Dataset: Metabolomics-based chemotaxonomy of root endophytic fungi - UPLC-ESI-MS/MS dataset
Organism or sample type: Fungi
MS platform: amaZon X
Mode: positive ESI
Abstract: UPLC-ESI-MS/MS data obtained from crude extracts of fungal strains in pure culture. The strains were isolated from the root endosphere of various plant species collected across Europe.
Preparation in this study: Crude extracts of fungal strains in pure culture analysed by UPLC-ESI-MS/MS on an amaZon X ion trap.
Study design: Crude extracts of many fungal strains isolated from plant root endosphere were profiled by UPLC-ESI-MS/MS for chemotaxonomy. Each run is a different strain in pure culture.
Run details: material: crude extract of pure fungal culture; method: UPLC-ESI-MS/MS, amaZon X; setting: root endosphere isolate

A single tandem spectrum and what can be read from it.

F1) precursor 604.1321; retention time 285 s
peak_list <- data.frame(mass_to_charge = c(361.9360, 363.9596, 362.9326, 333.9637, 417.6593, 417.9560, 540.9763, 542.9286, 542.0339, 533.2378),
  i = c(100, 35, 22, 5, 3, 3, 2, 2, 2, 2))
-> Likely inorganic or metal-containing ion. Confidence 0.65.
